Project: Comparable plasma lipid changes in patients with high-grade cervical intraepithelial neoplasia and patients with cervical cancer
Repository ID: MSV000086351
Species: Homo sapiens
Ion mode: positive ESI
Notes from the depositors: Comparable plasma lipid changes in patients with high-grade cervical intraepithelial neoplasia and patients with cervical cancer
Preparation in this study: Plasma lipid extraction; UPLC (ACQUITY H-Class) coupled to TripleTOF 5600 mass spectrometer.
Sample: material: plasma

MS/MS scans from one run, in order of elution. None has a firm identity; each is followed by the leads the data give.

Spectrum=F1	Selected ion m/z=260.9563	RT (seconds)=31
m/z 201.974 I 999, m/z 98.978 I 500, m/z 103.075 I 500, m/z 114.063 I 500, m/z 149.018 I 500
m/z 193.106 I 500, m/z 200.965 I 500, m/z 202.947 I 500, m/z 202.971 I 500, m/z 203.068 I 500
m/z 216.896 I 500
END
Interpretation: Reads as inorganic or metal-containing ion.

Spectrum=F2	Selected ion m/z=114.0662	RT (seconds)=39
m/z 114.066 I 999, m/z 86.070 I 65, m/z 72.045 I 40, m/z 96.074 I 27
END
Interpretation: Peaks explained: 86.070 C3H8N3+, 72.045 C3H6NO+. Ion formula probably C4H8N3O+.

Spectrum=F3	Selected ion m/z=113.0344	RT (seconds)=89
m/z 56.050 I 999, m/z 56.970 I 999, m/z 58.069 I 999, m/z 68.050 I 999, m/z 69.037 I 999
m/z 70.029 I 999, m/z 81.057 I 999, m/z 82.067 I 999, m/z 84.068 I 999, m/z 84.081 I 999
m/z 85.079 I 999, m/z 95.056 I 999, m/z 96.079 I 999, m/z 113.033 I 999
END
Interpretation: Ion formula probably C4H5N2O2+. This spectrum alone may not be enough to confirm it.

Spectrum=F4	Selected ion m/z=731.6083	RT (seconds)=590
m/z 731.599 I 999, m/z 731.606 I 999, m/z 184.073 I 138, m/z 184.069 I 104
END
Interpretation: The ion is C41H84N2O6P+.

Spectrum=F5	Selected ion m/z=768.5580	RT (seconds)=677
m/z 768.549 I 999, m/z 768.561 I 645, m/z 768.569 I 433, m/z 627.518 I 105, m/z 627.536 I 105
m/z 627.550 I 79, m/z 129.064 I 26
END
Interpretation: Ion formula probably C43H79NO8P+.

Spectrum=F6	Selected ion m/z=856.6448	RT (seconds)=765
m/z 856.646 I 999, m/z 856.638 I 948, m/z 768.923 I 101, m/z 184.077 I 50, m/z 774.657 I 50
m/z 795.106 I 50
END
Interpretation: Ion formula probably C48H91NO9P+.

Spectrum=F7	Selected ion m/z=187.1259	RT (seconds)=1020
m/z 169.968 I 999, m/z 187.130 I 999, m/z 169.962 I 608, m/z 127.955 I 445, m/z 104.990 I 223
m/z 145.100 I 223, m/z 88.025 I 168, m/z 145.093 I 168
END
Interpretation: Ion formula probably C9H19N2S+. This spectrum alone may not be enough to confirm it.
